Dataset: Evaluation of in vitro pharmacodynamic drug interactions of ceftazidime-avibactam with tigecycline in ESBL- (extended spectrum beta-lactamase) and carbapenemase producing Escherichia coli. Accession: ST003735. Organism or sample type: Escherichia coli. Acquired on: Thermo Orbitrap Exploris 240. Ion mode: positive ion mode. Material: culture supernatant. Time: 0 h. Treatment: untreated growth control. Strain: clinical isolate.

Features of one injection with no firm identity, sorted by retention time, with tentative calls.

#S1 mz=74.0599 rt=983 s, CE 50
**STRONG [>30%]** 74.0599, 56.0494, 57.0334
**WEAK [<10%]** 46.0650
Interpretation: Ion C3H8NO+, likely [M+H]+ of C3H7NO; structure open.
Ranked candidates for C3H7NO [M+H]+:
  Aminoacetone, CC(=O)CN 0.39
  Propanamide, CCC(N)=O 0.09
  2-aminoprop-2-en-1-ol, C=C(N)CO 0.03
  other 0.49
Assigned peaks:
  74.0599 C3H8NO+ (precursor)
  57.0334 C3H5O+
  56.0494 C3H6N+
  46.0650 C2H8N+

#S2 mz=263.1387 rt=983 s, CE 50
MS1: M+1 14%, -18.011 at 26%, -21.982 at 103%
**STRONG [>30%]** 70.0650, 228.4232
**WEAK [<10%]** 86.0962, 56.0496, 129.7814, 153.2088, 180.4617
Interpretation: Ion formula probably C14H19N2O3+.
Assigned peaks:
  86.0962 C5H12N+
  70.0650 C4H8N+
  56.0496 C3H6N+

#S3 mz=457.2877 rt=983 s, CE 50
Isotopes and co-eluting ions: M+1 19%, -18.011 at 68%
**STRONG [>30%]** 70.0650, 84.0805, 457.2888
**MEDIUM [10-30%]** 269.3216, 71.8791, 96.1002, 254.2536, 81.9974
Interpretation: Low-mass fragments fit 84.0805 C5H10N+, 70.0650 C4H8N+. Formula candidates: C27H41N2O2S+, score 0.35.

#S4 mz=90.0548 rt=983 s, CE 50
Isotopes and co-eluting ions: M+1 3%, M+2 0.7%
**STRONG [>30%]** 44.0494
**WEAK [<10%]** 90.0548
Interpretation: [M+H]+ of C3H7NO2; best candidate, uncertain: Alanine, CC(N)C(=O)O. Class: Carboxylic acids and derivatives.
Ranked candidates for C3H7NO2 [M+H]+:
  Alanine, CC(N)C(=O)O 0.51
  Sarcosine, CNCC(=O)O 0.13
  other 0.36
Assigned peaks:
  90.0548 C3H8NO2+ (precursor)
  44.0494 C2H6N+

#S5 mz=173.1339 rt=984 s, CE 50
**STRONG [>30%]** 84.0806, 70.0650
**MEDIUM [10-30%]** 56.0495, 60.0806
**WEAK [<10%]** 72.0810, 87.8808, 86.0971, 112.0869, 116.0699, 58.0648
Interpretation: Not annotated.

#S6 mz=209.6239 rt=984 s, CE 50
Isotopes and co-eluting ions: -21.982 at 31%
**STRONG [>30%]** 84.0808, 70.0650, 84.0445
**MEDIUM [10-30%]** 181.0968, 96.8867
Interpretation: Unassigned.

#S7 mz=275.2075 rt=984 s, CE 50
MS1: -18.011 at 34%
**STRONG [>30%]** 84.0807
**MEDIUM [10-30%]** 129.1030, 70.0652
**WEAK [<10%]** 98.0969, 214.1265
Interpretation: Ion C12H27N4O3+, likely [M+H]+ of C12H26N4O3; structure open. Class: Carboxylic acids and derivatives.
Assigned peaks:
  129.1030 C6H13N2O+
  98.0969 C6H12N+
  84.0807 C5H10N+
  70.0652 C4H8N+

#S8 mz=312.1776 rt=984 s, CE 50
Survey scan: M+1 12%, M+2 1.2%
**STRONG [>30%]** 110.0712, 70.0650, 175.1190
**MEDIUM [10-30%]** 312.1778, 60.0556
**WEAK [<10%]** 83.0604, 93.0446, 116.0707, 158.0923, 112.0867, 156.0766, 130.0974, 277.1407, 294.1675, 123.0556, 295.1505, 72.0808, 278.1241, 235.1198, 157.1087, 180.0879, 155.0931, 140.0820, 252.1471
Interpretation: [M+H]+ of C12H21N7O3; a weak lead is arginylhistidine, N=C(N)NCCCC(N)C(=O)NC(Cc1cnc[nH]1)C(=O)O or something close to it. Class: Carboxylic acids and derivatives.
Ranked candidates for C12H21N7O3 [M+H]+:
  arginylhistidine, N=C(N)NCCCC(N)C(=O)NC(Cc1cnc[nH]1)C(=O)O 0.32
  histidylarginine, NC(N)=NCCCC(NC(=O)C(N)Cc1cnc[nH]1)C(=O)O 0.05
  other 0.63
Assigned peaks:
  312.1778 C12H22N7O3+ (precursor)
  294.1675 C12H20N7O2+
  277.1407 C12H17N6O2+
  175.1190 C6H15N4O2+
  158.0923 C6H12N3O2+
  156.0766 C6H10N3O2+
  130.0974 C5H12N3O+
  116.0707 C5H10NO2+
  112.0867 C5H10N3+
  110.0712 C5H8N3+
  93.0446 C5H5N2+
  83.0604 C4H7N2+
  70.0650 C4H8N+

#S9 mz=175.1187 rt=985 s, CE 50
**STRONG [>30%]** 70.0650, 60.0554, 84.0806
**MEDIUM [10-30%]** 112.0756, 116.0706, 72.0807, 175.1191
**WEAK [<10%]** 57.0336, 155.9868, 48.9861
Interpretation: Likely Arginine, NC(N)=NCCCC(N)C(=O)O (C6H14N4O2, [M+H]+). Class: Carboxylic acids and derivatives. The spectrum may be mixed.
Ranked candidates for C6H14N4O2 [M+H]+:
  Arginine, NC(N)=NCCCC(N)C(=O)O 0.79
  other 0.21
Assigned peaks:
  175.1191 C6H15N4O2+ (precursor)
  116.0706 C5H10NO2+
  84.0806 C5H10N+
  72.0807 C4H10N+
  70.0650 C4H8N+
  57.0336 C3H5O+

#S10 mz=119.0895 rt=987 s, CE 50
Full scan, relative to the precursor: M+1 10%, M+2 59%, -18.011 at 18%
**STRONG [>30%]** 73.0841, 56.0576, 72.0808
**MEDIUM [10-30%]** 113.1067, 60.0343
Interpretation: Neutral losses: CH2O2 to 73.0841.

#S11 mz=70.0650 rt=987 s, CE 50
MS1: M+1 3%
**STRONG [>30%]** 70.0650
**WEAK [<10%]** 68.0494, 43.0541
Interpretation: Ion formula C4H8N+; adduct and structure open.

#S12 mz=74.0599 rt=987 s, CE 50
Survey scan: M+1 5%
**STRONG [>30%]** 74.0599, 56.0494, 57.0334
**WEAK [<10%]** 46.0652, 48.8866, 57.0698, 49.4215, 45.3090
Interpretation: Ion C3H8NO+, likely [M+H]+ of C3H7NO; structure open.
Ranked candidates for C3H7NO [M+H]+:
  Aminoacetone, CC(=O)CN 0.39
  Propanamide, CCC(N)=O 0.09
  2-aminoprop-2-en-1-ol, C=C(N)CO 0.03
  other 0.49
Assigned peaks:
  74.0599 C3H8NO+ (precursor)
  57.0334 C3H5O+
  56.0494 C3H6N+
  46.0652 C2H8N+

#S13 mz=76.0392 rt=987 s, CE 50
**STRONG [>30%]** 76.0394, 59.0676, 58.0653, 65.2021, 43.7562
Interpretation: Ion formula probably C2H6NO2+. Some main peaks are unassigned, so the spectrum may be mixed.

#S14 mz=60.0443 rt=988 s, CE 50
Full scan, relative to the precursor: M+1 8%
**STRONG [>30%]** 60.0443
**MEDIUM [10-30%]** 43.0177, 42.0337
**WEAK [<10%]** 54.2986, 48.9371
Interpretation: Ion formula C2H6NO+; adduct and structure open.
Ranked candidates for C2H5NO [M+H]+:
  N-Methylformamide, CNC=O 0.05
  Aminoacetaldehyde, NCC=O 0.04
  Acetamide, CC(N)=O 0.04
  other 0.87
Assigned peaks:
  60.0443 C2H6NO+ (precursor)
  43.0177 C2H3O+
  42.0337 C2H4N+

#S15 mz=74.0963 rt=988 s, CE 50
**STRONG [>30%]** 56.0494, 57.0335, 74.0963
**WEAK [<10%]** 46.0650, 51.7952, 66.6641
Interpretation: Ion formula probably C4H12N+. The spectrum may be mixed.

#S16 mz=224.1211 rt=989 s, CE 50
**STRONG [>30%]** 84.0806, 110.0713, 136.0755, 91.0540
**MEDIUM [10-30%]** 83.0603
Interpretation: Low-mass fragments fit 110.0713 C5H8N3+, 91.0540 C7H7+, 84.0806 C5H10N+, 83.0603 C4H7N2+.

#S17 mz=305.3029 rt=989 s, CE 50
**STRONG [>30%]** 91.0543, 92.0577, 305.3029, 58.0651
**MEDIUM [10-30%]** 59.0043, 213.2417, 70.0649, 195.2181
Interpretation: Ion formula C21H38N+; adduct and structure open. Class: Benzene and substituted derivatives. What was isolated is the M+1 isotope of that ion.

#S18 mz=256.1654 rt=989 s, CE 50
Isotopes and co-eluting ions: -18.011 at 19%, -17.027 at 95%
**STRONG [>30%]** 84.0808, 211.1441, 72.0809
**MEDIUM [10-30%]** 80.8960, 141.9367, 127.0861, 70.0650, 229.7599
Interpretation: Ion formula probably C12H22N3O3+. This scan alone may not settle the call.
Assigned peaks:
  211.1441 C11H19N2O2+
  127.0861 C6H11N2O+
  84.0808 C5H10N+
  72.0809 C4H10N+
  70.0650 C4H8N+

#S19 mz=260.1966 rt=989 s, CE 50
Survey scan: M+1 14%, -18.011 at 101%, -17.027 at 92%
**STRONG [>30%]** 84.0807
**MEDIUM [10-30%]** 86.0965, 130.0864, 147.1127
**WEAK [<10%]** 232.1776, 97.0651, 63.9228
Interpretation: [M+H]+ of C12H25N3O3; a weak lead is H-Lys-Leu-OH, CC(C)CC(NC(=O)C(N)CCCCN)C(=O)O or something close to it. Class: Carboxylic acids and derivatives.
Ranked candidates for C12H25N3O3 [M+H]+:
  H-Lys-Leu-OH, CC(C)CC(NC(=O)C(N)CCCCN)C(=O)O 0.55
  Lysyl-Isoleucine, CCC(C)C(NC(=O)C(N)CCCCN)C(=O)O 0.04
  other 0.41
Assigned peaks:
  147.1127 C6H15N2O2+
  130.0864 C6H12NO2+
  97.0651 C6H9O+
  86.0965 C5H12N+
  84.0807 C5H10N+
